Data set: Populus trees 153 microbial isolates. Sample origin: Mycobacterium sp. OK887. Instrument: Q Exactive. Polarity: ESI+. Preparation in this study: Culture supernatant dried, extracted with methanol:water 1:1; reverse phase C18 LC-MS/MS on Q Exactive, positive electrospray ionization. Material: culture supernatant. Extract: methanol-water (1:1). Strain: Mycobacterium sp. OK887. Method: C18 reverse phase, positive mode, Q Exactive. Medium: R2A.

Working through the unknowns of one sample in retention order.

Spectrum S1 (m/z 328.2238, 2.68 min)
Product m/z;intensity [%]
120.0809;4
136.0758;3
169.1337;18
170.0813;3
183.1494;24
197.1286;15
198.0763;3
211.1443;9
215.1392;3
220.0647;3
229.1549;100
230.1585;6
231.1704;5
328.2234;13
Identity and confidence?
Likely formula C16H29N3O4 ([M+H]+, ion C16H30N3O4+). Likely class: Carboxylic acids and derivatives. Confidence 1.00.
Assigned peaks: 169.1337 C9H17N2O+; 183.1494 C10H19N2O+; 197.1286 C10H17N2O2+; 211.1443 C11H19N2O2+; 229.1549 C11H21N2O3+; 231.1704 C11H23N2O3+; 328.2234 C16H30N3O4+ precursor
Ranked candidates for C16H29N3O4 [M+H]+: Diprotin B, CC(C)CC(NC(=O)C1CCCN1C(=O)C(N)C(C)C)C(=O)O 0.19; CCC(C)C(NC(=O)C1CCCN1C(=O)C(N)C(C)C)C(=O)O 0.09; something else 0.72

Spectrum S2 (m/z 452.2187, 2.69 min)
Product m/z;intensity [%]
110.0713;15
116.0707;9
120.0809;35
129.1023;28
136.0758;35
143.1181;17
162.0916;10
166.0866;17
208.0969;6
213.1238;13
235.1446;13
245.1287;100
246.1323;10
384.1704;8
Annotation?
Formula candidates: C25H30N3O5+ (96% of fragment height). The first would be C25H29N3O5 as [M+H]+. If C25H30N3O5+: fragment formulas: 384.1704 C24H22N3O2+, 245.1287 C14H17N2O2+, 235.1446 C13H19N2O2+, 213.1238 C10H17N2O3+, 208.0969 C11H14NO3+, 166.0866 C9H12NO2+, 162.0916 C10H12NO+, 143.1181 C7H15N2O+, 136.0758 C8H10NO+, 116.0707 C5H10NO2+, 110.0713 C5H8N3+. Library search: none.

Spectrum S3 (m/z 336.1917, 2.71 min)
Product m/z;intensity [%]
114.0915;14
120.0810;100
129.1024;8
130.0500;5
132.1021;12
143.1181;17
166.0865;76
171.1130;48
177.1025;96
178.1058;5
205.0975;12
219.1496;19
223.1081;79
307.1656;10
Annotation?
[M+H]+ of C17H25N3O4; a weak lead is Phe-Gly-Leu, CC(C)CC(NC(=O)CNC(=O)C(N)Cc1ccccc1)C(=O)O or something close to it. Confidence 0.51.
Assigned peaks: 114.0915 C6H12NO+; 130.0500 C5H8NO3+; 132.1021 C6H14NO2+; 143.1181 C7H15N2O+; 166.0865 C9H12NO2+; 171.1130 C8H15N2O2+; 177.1025 C10H13N2O+; 205.0975 C11H13N2O2+; 219.1496 C13H19N2O+; 223.1081 C11H15N2O3+; 307.1656 C16H23N2O4+

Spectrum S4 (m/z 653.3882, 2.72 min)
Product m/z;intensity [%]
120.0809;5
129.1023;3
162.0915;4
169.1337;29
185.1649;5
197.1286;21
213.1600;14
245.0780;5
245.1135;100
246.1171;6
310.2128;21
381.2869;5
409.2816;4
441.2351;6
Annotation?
[M+H]+ of C31H52N6O9; a weak lead is CC(C)CC(NC(=O)C(N)C(C)C)C(=O)N1CCCC1C(=O)NC(C(=O)N1CCCC1C(=O)NC(CCC(=O)O)C(=O)O)C(C)C or something close to it. Confidence 0.57.
Assigned peaks: 162.0915 C10H12NO+; 169.1337 C9H17N2O+; 185.1649 C10H21N2O+; 197.1286 C10H17N2O2+; 213.1600 C11H21N2O2+; 245.1135 C10H17N2O5+; 310.2128 C16H28N3O3+; 381.2869 C20H37N4O3+; 441.2351 C20H33N4O7+
Ranked candidates for C31H52N6O9 [M+H]+: CC(C)CC(NC(=O)C(N)C(C)C)C(=O)N1CCCC1C(=O)NC(C(=O)N1CCCC1C(=O)NC(CCC(=O)O)C(=O)O)C(C)C 0.57; something else 0.43

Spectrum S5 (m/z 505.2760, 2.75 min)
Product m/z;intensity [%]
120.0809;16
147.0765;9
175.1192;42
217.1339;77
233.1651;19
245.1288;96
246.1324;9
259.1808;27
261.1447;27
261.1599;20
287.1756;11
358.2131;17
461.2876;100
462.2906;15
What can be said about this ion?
Tentative composition C24H37N6O6+. Confidence 0.76.
Assigned peaks: 147.0765 C5H11N2O3+; 175.1192 C6H15N4O2+; 217.1339 C13H17N2O+; 233.1651 C14H21N2O+; 245.1288 C14H17N2O2+; 259.1808 C16H23N2O+; 261.1447 C11H21N2O5+; 261.1599 C15H21N2O2+; 287.1756 C17H23N2O2+; 358.2131 C20H28N3O3+; 461.2876 C23H37N6O4+

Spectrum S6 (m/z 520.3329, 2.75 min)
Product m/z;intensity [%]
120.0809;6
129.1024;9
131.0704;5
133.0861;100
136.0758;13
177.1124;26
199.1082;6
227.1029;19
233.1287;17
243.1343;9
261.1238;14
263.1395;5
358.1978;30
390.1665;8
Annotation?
Likely undecaethylene glycol, OCCOCCOCCOCCOCCOCCOCCOCCOCCOCCOCCO or a close isomer (C22H46O12, [M+NH4]+). Likely class: Organooxygen compounds. Confidence 0.78.
Assigned peaks: 131.0704 C6H11O3+; 133.0861 C6H13O3+; 177.1124 C8H17O4+
Ranked candidates for C22H46O12 [M+NH4]+: undecaethylene glycol, OCCOCCOCCOCCOCCOCCOCCOCCOCCOCCOCCO 0.39; something else 0.61

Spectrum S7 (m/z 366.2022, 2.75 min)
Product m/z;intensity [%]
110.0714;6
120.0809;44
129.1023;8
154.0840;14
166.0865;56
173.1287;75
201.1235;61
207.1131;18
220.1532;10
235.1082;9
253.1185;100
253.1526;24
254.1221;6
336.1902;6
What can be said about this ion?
[M+H]+ of C18H27N3O5; a weak lead is Ser-Leu-Phe, CC(C)CC(NC(=O)C(N)CO)C(=O)NC(Cc1ccccc1)C(=O)O or something close to it. Likely class: Polypeptides. Confidence 0.51.
Assigned peaks: 110.0714 C5H8N3+; 166.0865 C9H12NO2+; 173.1287 C8H17N2O2+; 201.1235 C9H17N2O3+; 207.1131 C11H15N2O2+; 235.1082 C12H15N2O3+; 253.1185 C12H17N2O4+

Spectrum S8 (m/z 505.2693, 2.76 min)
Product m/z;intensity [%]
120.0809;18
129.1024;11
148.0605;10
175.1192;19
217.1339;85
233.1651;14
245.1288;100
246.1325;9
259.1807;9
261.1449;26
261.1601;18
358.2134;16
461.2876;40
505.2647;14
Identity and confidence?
By mass alone: 148.0605 C5H10NO4+. No formula scored well. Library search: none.

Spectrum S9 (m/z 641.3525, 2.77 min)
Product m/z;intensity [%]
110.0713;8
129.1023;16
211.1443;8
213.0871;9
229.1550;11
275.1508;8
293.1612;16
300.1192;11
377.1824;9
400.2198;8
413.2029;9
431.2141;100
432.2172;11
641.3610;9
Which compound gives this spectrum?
Likely formula C29H48N6O10 ([M+H]+, ion C29H49N6O10+). This scan alone may not settle the call. Confidence 0.75.
Assigned peaks: 110.0713 C5H8N3+; 211.1443 C11H19N2O2+; 213.0871 C9H13N2O4+; 229.1550 C11H21N2O3+; 275.1508 C14H19N4O2+; 293.1612 C14H21N4O3+; 300.1192 C12H18N3O6+; 413.2029 C18H29N4O7+; 431.2141 C18H31N4O8+

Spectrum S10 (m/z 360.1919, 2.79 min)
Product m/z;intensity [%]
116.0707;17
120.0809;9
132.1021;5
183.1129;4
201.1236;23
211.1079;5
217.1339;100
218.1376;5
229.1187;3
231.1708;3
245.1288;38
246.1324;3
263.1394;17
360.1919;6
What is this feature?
[M+H]+ of C19H25N3O4; a weak lead is Pro-Phe-Pro, O=C(NC(Cc1ccccc1)C(=O)N1CCCC1C(=O)O)C1CCCN1 or something close to it. Likely class: Polypeptides. Confidence 0.51.
Assigned peaks: 116.0707 C5H10NO2+; 132.1021 C6H14NO2+; 183.1129 C9H15N2O2+; 201.1236 C9H17N2O3+; 211.1079 C10H15N2O3+; 217.1339 C13H17N2O+; 245.1288 C14H17N2O2+; 263.1394 C14H19N2O3+; 360.1919 C19H26N3O4+ precursor
Ranked candidates for C19H25N3O4 [M+H]+: Pro-Phe-Pro, O=C(NC(Cc1ccccc1)C(=O)N1CCCC1C(=O)O)C1CCCN1 0.28; Phe-Pro-Pro, NC(Cc1ccccc1)C(=O)N1CCCC1C(=O)N1CCCC1C(=O)O 0.22; something else 0.50

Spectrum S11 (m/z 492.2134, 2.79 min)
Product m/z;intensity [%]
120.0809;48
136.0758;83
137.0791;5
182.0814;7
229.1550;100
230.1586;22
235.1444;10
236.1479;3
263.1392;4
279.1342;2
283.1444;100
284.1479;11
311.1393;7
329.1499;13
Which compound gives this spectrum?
[M+H]+ of C27H29N3O6; a weak lead is Tyr-Phe-Tyr, NC(Cc1ccc(O)cc1)C(=O)NC(Cc1ccccc1)C(=O)NC(Cc1ccc(O)cc1)C(=O)O or something close to it. Likely class: Polypeptides. Confidence 0.52.
Assigned peaks: 136.0758 C8H10NO+; 182.0814 C9H12NO3+; 229.1550 C11H21N2O3+; 235.1444 C13H19N2O2+; 263.1392 C14H19N2O3+; 283.1444 C17H19N2O2+; 311.1393 C18H19N2O3+; 329.1499 C18H21N2O4+
Ranked candidates for C27H29N3O6 [M+H]+: Tyr-Phe-Tyr, NC(Cc1ccc(O)cc1)C(=O)NC(Cc1ccccc1)C(=O)NC(Cc1ccc(O)cc1)C(=O)O 0.27; Phe-Tyr-Tyr, NC(Cc1ccccc1)C(=O)NC(Cc1ccc(O)cc1)C(=O)NC(Cc1ccc(O)cc1)C(=O)O 0.09; something else 0.64

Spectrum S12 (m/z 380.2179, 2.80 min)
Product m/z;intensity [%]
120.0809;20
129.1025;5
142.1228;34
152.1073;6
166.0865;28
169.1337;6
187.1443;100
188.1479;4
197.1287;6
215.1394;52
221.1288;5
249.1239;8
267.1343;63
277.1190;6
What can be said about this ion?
[M+H]+ of C19H29N3O5; a weak lead is Leu-Thr-Phe, CC(C)CC(N)C(=O)NC(C(=O)NC(Cc1ccccc1)C(=O)O)C(C)O or something close to it. Likely class: Polypeptides. Confidence 0.51.
Assigned peaks: 142.1228 C8H16NO+; 152.1073 C9H14NO+; 166.0865 C9H12NO2+; 169.1337 C9H17N2O+; 187.1443 C9H19N2O2+; 197.1287 C10H17N2O2+; 215.1394 C10H19N2O3+; 221.1288 C12H17N2O2+; 249.1239 C13H17N2O3+; 267.1343 C13H19N2O4+; 277.1190 C14H17N2O4+

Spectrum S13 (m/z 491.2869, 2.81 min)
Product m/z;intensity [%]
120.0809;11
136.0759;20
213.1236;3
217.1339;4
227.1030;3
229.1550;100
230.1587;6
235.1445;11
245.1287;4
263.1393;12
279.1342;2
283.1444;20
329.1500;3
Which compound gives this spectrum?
Likely formula C25H38N4O6 ([M+H]+, ion C25H39N4O6+). Confidence 0.90.
Assigned peaks: 136.0759 C8H10NO+; 229.1550 C11H21N2O3+; 235.1445 C13H19N2O2+; 245.1287 C14H17N2O2+; 263.1393 C14H19N2O3+; 283.1444 C17H19N2O2+

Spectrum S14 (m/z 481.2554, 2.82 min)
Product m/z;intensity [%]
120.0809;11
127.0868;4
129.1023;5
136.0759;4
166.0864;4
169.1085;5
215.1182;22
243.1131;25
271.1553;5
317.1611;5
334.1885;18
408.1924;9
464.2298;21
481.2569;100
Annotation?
Tentative composition C25H33N6O4+. Confidence 0.76.
Assigned peaks: 127.0868 C6H11N2O+; 136.0759 C8H10NO+; 166.0864 C9H12NO2+; 169.1085 C7H13N4O+; 215.1182 C13H15N2O+; 243.1131 C14H15N2O2+; 271.1553 C15H19N4O+; 317.1611 C16H21N4O3+; 334.1885 C16H24N5O3+; 408.1924 C23H26N3O4+; 464.2298 C25H30N5O4+; 481.2569 C25H33N6O4+ precursor

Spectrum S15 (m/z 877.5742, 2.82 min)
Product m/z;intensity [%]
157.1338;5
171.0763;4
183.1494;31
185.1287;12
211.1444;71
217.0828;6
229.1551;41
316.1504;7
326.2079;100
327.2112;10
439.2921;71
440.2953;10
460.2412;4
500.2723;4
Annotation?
Tentative composition C44H77N8O10+. Confidence 0.87.
Assigned peaks: 157.1338 C8H17N2O+; 171.0763 C7H11N2O3+; 183.1494 C10H19N2O+; 185.1287 C9H17N2O2+; 211.1444 C11H19N2O2+; 229.1551 C11H21N2O3+; 316.1504 C13H22N3O6+; 460.2412 C19H34N5O8+; 500.2723 C22H38N5O8+
